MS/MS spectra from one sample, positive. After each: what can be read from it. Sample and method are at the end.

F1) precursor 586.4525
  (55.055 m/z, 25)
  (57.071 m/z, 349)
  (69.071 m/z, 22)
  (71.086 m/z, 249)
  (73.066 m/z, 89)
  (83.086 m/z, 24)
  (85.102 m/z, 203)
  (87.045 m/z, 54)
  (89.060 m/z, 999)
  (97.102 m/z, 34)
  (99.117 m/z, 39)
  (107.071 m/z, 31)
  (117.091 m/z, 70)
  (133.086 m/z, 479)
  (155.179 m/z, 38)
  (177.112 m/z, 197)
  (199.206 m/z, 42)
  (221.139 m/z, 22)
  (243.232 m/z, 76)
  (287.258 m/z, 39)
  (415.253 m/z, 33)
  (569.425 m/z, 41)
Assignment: Tentatively CCCCCCCCCCCOCCOCCOCCOCCOCCOCCOCCOCCOCCO or a related isomer (C29H60O10, [M+NH4]+). Class: Organooxygen compounds. Energy setting: 27.5.
Peaks: 57.071: C4H9+ | 71.086: C5H11+ | 73.066: C4H9O+ | 85.102: C6H13+ | 87.045: C4H7O2+ | 89.060: C4H9O2+ | 117.091: C6H13O2+ | 133.086: C6H13O3+ | 177.112: C8H17O4+ | 199.206: C13H27O+ | 243.232: C15H31O2+
Possible structures for C29H60O10 [M+NH4]+ (probability): 62% CCCCCCCCCCCOCCOCCOCCOCCOCCOCCOCCOCCOCCO | 38% something else

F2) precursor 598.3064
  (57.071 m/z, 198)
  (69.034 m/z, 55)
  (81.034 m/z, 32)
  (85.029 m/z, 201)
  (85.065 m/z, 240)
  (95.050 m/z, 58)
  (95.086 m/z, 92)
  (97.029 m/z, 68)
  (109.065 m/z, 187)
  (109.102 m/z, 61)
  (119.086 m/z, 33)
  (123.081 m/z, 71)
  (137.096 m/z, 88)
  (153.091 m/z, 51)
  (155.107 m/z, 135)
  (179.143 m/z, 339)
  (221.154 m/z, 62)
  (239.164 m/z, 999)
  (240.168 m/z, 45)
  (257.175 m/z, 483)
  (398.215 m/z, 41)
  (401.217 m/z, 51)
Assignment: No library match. Candidate ion formulas, none certain: C26H48NO14+ 0.59. The first would be C26H44O14 as [M+NH4]+. Under C26H48NO14+: assigned ions: 401.217 C20H33O8+, 257.175 C14H25O4+, 239.164 C14H23O3+, 221.154 C14H21O2+, 179.143 C12H19O+, 155.107 C9H15O2+, 153.091 C9H13O2+, 137.096 C9H13O+, 123.081 C8H11O+, 109.102 C8H13+, 109.065 C7H9O+, 97.029 C5H5O2+, 95.086 C7H11+, 95.050 C6H7O+, 85.065 C5H9O+, 85.029 C4H5O2+, 69.034 C4H5O+, 57.071 C4H9+. Energy setting: 27.5.

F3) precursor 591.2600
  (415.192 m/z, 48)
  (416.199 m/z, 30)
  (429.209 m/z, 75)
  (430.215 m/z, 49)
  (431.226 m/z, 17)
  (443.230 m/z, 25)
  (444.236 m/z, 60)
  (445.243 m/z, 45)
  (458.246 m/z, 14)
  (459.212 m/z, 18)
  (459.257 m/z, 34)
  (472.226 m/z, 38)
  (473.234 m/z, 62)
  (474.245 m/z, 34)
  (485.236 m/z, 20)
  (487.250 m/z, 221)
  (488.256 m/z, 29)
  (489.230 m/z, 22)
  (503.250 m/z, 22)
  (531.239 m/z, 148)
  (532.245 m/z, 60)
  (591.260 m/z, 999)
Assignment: Ion formula probably C35H35N4O5+. Energy setting: 27.5.

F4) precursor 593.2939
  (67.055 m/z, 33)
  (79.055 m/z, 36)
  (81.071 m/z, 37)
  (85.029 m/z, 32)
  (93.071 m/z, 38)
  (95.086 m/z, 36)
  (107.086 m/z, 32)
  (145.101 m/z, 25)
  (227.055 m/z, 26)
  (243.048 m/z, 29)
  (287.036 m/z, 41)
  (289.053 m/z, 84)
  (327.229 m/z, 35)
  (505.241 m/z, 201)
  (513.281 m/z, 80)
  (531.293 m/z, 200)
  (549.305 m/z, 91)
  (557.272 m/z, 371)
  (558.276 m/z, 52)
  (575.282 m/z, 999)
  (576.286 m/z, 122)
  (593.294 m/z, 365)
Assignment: Ion C29H46NaO11+, likely [M+Na]+ of C29H46O11; structure open. Class: Prenol lipids. Energy setting: 27.5.
Peaks: 505.241: C25H38NaO9+ loss of C4H8O2 | 531.293: C28H44NaO8+ loss of CH2O3 | 549.305: C28H46NaO9+ loss of CO2 | 575.282: C29H44NaO10+ loss of H2O | 593.294: C29H46NaO11+ (precursor)

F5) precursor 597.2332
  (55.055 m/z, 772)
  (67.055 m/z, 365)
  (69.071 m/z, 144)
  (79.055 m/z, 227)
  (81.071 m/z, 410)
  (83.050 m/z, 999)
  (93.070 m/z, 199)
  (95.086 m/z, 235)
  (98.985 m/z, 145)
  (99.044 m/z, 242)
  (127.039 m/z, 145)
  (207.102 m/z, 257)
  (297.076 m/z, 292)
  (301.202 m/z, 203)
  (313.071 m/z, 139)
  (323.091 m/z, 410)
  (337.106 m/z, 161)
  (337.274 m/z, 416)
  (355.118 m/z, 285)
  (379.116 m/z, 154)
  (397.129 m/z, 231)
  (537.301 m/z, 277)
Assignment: Ion C32H37O11+, likely [M+H]+ of C32H36O11; structure open. Energy setting: 27.5.
Peaks: 55.055: C4H7+ | 67.055: C5H7+ | 69.071: C5H9+ | 79.055: C6H7+ | 81.071: C6H9+ | 83.050: C5H7O+ | 93.070: C7H9+ | 95.086: C7H11+ | 99.044: C5H7O2+ | 127.039: C6H7O3+ | 207.102: C12H15O3+ | 297.076: C17H13O5+ | 301.202: C16H29O5+ | 313.071: C17H13O6+ | 355.118: C20H19O6+ | 397.129: C22H21O7+

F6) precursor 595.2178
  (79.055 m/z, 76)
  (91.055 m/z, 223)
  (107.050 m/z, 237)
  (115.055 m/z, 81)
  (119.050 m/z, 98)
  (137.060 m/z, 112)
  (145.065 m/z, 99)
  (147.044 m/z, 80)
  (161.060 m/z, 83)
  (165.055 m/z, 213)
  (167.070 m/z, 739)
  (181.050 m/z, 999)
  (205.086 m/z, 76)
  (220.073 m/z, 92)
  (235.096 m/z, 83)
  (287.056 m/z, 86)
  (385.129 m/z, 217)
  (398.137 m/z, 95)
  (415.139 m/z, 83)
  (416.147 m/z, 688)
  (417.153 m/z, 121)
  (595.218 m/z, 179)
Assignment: Ion formula probably C32H35O11+. Energy setting: 27.5.
Peaks: 79.055: C6H7+ | 91.055: C7H7+ | 107.050: C7H7O+ | 115.055: C9H7+ | 119.050: C8H7O+ | 137.060: C8H9O2+ | 145.065: C10H9O+ | 147.044: C9H7O2+ | 161.060: C10H9O2+ | 165.055: C9H9O3+ | 167.070: C9H11O3+ | 181.050: C9H9O4+ | 205.086: C12H13O3+ | 235.096: C13H15O4+ | 287.056: C15H11O6+ | 385.129: C21H21O7+ | 415.139: C22H23O8+ loss of C10H12O3 | 416.147: C22H24O8+• | 595.218: C32H35O11+ (precursor)

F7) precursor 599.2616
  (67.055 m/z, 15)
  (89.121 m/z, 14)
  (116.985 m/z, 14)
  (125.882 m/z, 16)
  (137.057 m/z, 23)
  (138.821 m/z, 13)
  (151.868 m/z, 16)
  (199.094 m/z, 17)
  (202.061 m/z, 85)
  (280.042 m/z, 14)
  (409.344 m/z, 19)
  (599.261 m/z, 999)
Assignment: Ion formula probably C34H40NaO8+. Energy setting: 27.5.
Peaks: 67.055: C5H7+ | 137.057: C6H10NaO2+ | 199.094: C8H16NaO4+ | 202.061: C10H11NaO3+• | 599.261: C34H40NaO8+ (precursor)

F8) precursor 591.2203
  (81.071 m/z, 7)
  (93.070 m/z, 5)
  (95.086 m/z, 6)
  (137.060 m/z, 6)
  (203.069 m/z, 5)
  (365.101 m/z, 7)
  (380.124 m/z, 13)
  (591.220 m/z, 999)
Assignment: Ion formula probably C31H36NaO10+. Energy setting: 27.5.
Peaks: 81.071: C6H9+ | 93.070: C7H9+ | 95.086: C7H11+ | 137.060: C8H9O2+ | 203.069: C10H12NaO3+ | 365.101: C19H18NaO6+ | 380.124: C20H21NaO6+• | 591.220: C31H36NaO10+ (precursor)

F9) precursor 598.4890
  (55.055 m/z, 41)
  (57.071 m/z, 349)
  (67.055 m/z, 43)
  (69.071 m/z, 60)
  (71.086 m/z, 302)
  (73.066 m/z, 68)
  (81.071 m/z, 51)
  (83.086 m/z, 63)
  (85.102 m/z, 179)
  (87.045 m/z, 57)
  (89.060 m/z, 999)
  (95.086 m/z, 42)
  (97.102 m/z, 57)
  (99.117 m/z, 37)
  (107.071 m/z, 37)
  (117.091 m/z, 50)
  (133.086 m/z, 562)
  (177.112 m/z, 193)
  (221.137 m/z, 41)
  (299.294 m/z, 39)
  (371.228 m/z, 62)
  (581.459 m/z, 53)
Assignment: Tentatively CCCCCCCCCCCCCCCOCCOCCOCCOCCOCCOCCOCCOCCO or a related isomer (C31H64O9, [M+NH4]+). Class: Organooxygen compounds. Energy setting: 27.5.
Peaks: 55.055: C4H7+ | 57.071: C4H9+ | 67.055: C5H7+ | 69.071: C5H9+ | 71.086: C5H11+ | 73.066: C4H9O+ | 81.071: C6H9+ | 83.086: C6H11+ | 85.102: C6H13+ | 87.045: C4H7O2+ | 95.086: C7H11+ | 97.102: C7H13+ | 117.091: C6H13O2+ | 371.228: C16H35O9+
Possible structures for C31H64O9 [M+NH4]+ (probability): 63% CCCCCCCCCCCCCCCOCCOCCOCCOCCOCCOCCOCCOCCO | 37% something else

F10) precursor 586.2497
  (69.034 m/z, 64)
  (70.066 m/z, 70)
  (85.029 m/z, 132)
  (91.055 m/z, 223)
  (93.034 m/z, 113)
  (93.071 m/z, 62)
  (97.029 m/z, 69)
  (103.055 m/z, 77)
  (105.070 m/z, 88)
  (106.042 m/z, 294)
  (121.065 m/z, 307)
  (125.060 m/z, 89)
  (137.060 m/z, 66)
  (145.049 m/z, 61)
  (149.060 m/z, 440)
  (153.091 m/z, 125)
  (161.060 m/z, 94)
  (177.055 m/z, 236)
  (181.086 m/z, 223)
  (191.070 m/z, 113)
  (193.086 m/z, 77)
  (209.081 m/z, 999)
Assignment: Tentatively Citrusin B, COc1cc(C(O)C(CO)Oc2c(OC)cc(C=CCO)cc2OC)ccc1OC1OC(CO)C(O)C(O)C1O or a related isomer (C27H36O13, [M+NH4]+). Energy setting: 27.5.
Peaks: 69.034: C4H5O+ | 85.029: C4H5O2+ | 91.055: C7H7+ | 93.034: C6H5O+ | 93.071: C7H9+ | 97.029: C5H5O2+ | 103.055: C8H7+ | 105.070: C8H9+ | 106.042: C7H6O+• | 121.065: C8H9O+ | 125.060: C7H9O2+ | 137.060: C8H9O2+ | 145.049: C6H9O4+ | 149.060: C9H9O2+ | 153.091: C9H13O2+ | 161.060: C10H9O2+ | 177.055: C10H9O3+ | 181.086: C10H13O3+ | 191.070: C11H11O3+ | 193.086: C11H13O3+ | 209.081: C11H13O4+
Possible structures for C27H36O13 [M+NH4]+ (probability): 28% Citrusin B, COc1cc(C(O)C(CO)Oc2c(OC)cc(C=CCO)cc2OC)ccc1OC1OC(CO)C(O)C(O)C1O | 11% Guaiacylglycerol beta-sinapyl ether 7-O-glucoside, COc1cc(C(OC2OC(CO)C(O)C(O)C2O)C(CO)Oc2c(OC)cc(C=CCO)cc2OC)ccc1O | 3% COc1cc(C(O)C(CO)Oc2c(OC)cc(C=CCOC3OC(CO)C(O)C(O)C3O)cc2OC)ccc1O | 58% something else

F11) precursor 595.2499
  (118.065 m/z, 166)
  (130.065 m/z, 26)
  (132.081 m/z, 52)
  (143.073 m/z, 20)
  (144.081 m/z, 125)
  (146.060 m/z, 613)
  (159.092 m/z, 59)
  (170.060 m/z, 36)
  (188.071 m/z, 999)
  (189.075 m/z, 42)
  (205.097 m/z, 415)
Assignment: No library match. No confident formula. By mass alone: 159.092 C10H11N2+, 144.081 C10H10N+, 132.081 C9H10N+, 118.065 C8H8N+. Energy setting: 27.5.

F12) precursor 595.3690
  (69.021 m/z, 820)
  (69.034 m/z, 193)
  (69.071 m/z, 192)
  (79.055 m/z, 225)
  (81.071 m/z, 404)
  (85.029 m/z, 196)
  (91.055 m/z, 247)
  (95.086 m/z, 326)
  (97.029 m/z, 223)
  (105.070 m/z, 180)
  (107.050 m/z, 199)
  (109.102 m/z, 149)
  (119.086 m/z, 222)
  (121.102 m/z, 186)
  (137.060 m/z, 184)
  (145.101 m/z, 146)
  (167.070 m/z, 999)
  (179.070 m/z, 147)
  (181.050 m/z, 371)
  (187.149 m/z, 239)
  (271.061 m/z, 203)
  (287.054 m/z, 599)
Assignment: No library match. No confident formula. By mass alone: 145.101 C11H13+, 121.102 C9H13+, 119.086 C9H11+, 109.102 C8H13+, 107.050 C7H7O+, 105.070 C8H9+, 97.029 C5H5O2+, 95.086 C7H11+, 91.055 C7H7+, 85.029 C4H5O2+, 81.071 C6H9+, 79.055 C6H7+. Commonly read as 91.055 (benzyl or tropylium), though other structures fit. Energy setting: 27.5.

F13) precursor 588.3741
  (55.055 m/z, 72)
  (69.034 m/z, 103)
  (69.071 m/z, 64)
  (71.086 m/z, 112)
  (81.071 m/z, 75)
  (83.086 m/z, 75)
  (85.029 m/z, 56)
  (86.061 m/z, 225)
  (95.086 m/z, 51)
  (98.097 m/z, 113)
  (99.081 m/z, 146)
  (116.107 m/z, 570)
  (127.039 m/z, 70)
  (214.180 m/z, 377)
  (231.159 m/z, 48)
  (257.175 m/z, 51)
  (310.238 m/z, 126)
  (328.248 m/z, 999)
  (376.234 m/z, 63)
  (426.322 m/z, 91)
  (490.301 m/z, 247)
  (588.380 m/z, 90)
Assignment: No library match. Candidate ion formulas, none certain: C30H54NO10+ 0.59. Under C30H54NO10+: peaks explained: 490.301 C24H44NO9+, 426.322 C24H44NO5+, 376.234 C18H34NO7+, 328.248 C18H34NO4+, 310.238 C18H32NO3+, 257.175 C14H25O4+, 231.159 C12H23O4+, 214.180 C12H24NO2+, 127.039 C6H7O3+, 116.107 C6H14NO+, 99.081 C6H11O+, 98.097 C6H12N+, 95.086 C7H11+, 86.061 C4H8NO+, 85.029 C4H5O2+, 83.086 C6H11+, 81.071 C6H9+, 71.086 C5H11+, 69.071 C5H9+, 69.034 C4H5O+, 55.055 C4H7+. Energy setting: 27.5.

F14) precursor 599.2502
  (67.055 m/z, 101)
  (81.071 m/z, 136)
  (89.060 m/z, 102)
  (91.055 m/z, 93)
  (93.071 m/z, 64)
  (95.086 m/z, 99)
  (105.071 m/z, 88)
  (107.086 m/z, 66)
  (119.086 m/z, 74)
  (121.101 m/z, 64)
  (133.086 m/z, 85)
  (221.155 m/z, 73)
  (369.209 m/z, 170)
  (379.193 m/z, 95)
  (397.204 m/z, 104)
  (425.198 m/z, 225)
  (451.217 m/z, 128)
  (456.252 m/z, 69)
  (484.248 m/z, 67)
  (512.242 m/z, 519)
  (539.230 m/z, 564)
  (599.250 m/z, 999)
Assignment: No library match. No confident formula. Neutral losses: C2H4O2 to 539.230. By mass alone: 133.086 C6H13O3+, 121.101 C9H13+, 119.086 C9H11+, 107.086 C8H11+, 105.071 C8H9+, 95.086 C7H11+, 93.071 C7H9+, 91.055 C7H7+, 89.060 C4H9O2+, 81.071 C6H9+. Commonly read as 133.086 (polyethylene glycol unit), 91.055 (benzyl or tropylium), 89.060 (polyethylene glycol unit), though other structures fit. Energy setting: 27.5.

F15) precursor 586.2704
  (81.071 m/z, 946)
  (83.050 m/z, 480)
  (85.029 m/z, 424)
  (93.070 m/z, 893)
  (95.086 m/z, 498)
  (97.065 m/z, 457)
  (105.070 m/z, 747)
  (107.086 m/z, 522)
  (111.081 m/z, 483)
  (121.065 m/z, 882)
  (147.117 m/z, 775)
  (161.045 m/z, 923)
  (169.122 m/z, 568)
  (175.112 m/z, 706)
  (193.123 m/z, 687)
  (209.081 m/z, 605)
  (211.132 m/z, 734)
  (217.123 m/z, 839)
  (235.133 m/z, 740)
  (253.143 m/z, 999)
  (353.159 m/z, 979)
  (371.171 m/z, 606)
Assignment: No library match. No confident formula. By mass alone: 161.045 C6H9O5+, 147.117 C11H15+, 121.065 C8H9O+, 111.081 C7H11O+, 107.086 C8H11+, 105.070 C8H9+, 97.065 C6H9O+, 95.086 C7H11+, 93.070 C7H9+, 85.029 C4H5O2+, 83.050 C5H7O+, 81.071 C6H9+. Energy setting: 27.5.

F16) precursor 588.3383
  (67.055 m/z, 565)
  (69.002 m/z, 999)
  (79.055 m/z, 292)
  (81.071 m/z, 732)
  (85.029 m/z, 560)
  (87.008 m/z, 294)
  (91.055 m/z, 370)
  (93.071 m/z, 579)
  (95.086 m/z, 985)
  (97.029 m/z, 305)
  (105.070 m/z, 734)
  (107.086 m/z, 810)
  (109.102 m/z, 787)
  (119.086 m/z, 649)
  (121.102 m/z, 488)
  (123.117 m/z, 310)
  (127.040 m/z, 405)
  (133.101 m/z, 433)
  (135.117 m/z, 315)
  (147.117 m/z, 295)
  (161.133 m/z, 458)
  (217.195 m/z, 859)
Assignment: The ion is C29H50NO11+. Energy setting: 27.5.
Peaks: 67.055: C5H7+ | 79.055: C6H7+ | 81.071: C6H9+ | 85.029: C4H5O2+ | 87.008: C3H3O3+ | 91.055: C7H7+ | 93.071: C7H9+ | 95.086: C7H11+ | 97.029: C5H5O2+ | 105.070: C8H9+ | 107.086: C8H11+ | 109.102: C8H13+ | 119.086: C9H11+ | 121.102: C9H13+ | 123.117: C9H15+ | 127.040: C6H7O3+ | 133.101: C10H13+ | 135.117: C10H15+ | 147.117: C11H15+ | 161.133: C12H17+ | 217.195: C16H25+

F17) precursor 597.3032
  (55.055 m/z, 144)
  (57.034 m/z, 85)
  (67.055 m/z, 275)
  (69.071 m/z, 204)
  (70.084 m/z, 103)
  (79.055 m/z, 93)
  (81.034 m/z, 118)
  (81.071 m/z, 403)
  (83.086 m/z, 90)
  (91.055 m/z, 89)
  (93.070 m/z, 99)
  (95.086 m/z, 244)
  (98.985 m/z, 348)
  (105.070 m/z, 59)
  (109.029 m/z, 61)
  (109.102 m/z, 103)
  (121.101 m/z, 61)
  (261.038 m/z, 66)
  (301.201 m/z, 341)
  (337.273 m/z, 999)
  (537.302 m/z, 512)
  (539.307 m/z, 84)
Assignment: Probably LPI 18:2, C27H49O12P, as [M+H]+. Energy setting: 27.5.
Peaks: 55.055: C4H7+ | 57.034: C3H5O+ | 67.055: C5H7+ | 69.071: C5H9+ | 79.055: C6H7+ | 81.034: C5H5O+ | 81.071: C6H9+ | 83.086: C6H11+ | 91.055: C7H7+ | 93.070: C7H9+ | 95.086: C7H11+ | 98.985: H4O4P+ | 105.070: C8H9+ | 109.029: C6H5O2+ | 109.102: C8H13+ | 121.101: C9H13+ | 261.038: C6H14O9P+ | 301.201: C16H29O5+ | 337.273: C21H37O3+

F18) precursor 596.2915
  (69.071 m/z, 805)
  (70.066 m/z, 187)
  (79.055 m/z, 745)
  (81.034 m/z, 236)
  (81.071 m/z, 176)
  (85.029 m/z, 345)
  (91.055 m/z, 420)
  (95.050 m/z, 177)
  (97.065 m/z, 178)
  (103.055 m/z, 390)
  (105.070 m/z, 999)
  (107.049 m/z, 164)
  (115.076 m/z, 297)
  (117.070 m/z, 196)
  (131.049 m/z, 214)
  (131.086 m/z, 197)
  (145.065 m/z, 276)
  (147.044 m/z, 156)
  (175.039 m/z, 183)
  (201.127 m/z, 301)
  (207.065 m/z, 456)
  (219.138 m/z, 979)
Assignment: Ion formula probably C26H46NO14+. Energy setting: 27.5.
Peaks: 69.071: C5H9+ | 79.055: C6H7+ | 81.034: C5H5O+ | 81.071: C6H9+ | 85.029: C4H5O2+ | 91.055: C7H7+ | 95.050: C6H7O+ | 97.065: C6H9O+ | 103.055: C8H7+ | 105.070: C8H9+ | 107.049: C7H7O+ | 115.076: C6H11O2+ | 117.070: C9H9+ | 131.049: C9H7O+ | 131.086: C10H11+ | 145.065: C10H9O+ | 147.044: C9H7O2+ | 175.039: C10H7O3+ | 201.127: C14H17O+ | 207.065: C11H11O4+ | 219.138: C14H19O2+

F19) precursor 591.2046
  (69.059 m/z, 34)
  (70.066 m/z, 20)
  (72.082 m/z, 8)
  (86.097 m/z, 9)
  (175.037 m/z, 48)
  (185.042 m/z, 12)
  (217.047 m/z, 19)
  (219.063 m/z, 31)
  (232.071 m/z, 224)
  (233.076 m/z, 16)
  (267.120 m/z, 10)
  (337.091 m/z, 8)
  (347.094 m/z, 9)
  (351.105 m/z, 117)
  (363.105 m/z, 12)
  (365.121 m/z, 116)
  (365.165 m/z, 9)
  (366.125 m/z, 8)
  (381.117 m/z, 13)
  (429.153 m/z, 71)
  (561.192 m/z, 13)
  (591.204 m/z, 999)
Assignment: Tentatively Citrusin B, COc1cc(C(O)C(CO)Oc2c(OC)cc(C=CCO)cc2OC)ccc1OC1OC(CO)C(O)C(O)C1O or a related isomer (C27H36O13, [M+Na]+). Class: Lignan glycosides. Energy setting: 27.5.
Peaks: 175.037: C8H8NaO3+ | 185.042: C6H10NaO5+ | 217.047: C10H10NaO4+ | 219.063: C10H12NaO4+ | 232.071: C11H13NaO4+• | 267.120: C12H20NaO5+ | 363.105: C16H20NaO8+ | 365.121: C16H22NaO8+ | 381.117: C16H22NaO9+ | 429.153: C21H26NaO8+ loss of C6H10O5 | 591.204: C27H36NaO13+ (precursor)
Possible structures for C27H36O13 [M+Na]+ (probability): 59% Citrusin B, COc1cc(C(O)C(CO)Oc2c(OC)cc(C=CCO)cc2OC)ccc1OC1OC(CO)C(O)C(O)C1O | 41% something else

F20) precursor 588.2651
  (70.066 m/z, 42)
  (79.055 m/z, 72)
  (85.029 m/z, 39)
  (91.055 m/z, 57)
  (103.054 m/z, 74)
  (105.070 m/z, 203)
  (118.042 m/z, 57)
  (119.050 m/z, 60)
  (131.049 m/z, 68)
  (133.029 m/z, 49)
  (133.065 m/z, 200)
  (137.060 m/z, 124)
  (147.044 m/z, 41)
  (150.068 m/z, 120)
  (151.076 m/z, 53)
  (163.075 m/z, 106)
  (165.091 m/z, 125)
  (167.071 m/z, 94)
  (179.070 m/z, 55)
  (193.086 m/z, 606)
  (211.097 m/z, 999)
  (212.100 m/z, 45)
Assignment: Tentatively COc1cc(C(O)C(CO)Oc2c(OC)cc(CCCO)cc2OC)ccc1OC1OC(CO)C(O)C(O)C1O or a related isomer (C27H38O13, [M+NH4]+). Energy setting: 27.5.
Peaks: 79.055: C6H7+ | 91.055: C7H7+ | 103.054: C8H7+ | 105.070: C8H9+ | 119.050: C8H7O+ | 131.049: C9H7O+ | 133.029: C8H5O2+ | 133.065: C9H9O+ | 137.060: C8H9O2+ | 147.044: C9H7O2+ | 150.068: C9H10O2+• | 151.076: C9H11O2+ | 163.075: C10H11O2+ | 165.091: C10H13O2+ | 167.071: C9H11O3+ | 179.070: C10H11O3+ | 193.086: C11H13O3+ | 211.097: C11H15O4+

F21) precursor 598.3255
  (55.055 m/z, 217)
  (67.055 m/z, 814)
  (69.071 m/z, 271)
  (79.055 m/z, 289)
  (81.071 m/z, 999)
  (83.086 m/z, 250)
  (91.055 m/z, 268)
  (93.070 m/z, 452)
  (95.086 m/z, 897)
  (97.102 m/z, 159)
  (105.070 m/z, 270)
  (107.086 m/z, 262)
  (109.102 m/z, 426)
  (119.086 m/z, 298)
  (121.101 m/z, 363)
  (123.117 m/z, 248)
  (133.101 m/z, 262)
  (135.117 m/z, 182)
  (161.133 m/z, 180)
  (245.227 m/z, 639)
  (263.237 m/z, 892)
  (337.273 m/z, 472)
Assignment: Tentatively the lipid SQMG 18:2 (C27H48O11S, [M+NH4]+). Energy setting: 27.5.
Peaks: 55.055: C4H7+ | 67.055: C5H7+ | 69.071: C5H9+ | 79.055: C6H7+ | 81.071: C6H9+ | 83.086: C6H11+ | 91.055: C7H7+ | 93.070: C7H9+ | 95.086: C7H11+ | 97.102: C7H13+ | 105.070: C8H9+ | 107.086: C8H11+ | 109.102: C8H13+ | 119.086: C9H11+ | 121.101: C9H13+ | 123.117: C9H15+ | 133.101: C10H13+ | 135.117: C10H15+ | 161.133: C12H17+ | 245.227: C18H29+ | 263.237: C18H31O+

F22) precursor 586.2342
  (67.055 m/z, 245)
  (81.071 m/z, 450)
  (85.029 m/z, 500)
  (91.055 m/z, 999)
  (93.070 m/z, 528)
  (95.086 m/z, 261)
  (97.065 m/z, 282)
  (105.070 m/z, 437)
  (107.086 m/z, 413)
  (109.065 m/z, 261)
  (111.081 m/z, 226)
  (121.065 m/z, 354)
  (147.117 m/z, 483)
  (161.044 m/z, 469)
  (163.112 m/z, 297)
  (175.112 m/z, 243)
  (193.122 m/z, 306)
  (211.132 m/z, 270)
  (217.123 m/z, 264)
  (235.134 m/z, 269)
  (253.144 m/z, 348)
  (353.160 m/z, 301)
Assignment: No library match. Candidate ion formulas, none certain: C36H32N3O5+ 0.21. By mass alone: 163.112 C11H15O+, 147.117 C11H15+, 121.065 C8H9O+, 111.081 C7H11O+, 109.065 C7H9O+, 107.086 C8H11+, 105.070 C8H9+, 97.065 C6H9O+, 95.086 C7H11+, 93.070 C7H9+, 91.055 C7H7+, 85.029 C4H5O2+, 81.071 C6H9+. Commonly read as 91.055 (benzyl or tropylium), though other structures fit. Energy setting: 27.5.

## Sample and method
Study organism: Platycodon grandiflorus
Acquired on: Q Exactive
Dataset: Reference metabolome of Platycodon grandiflorus, several tissues, redundant spectra removed
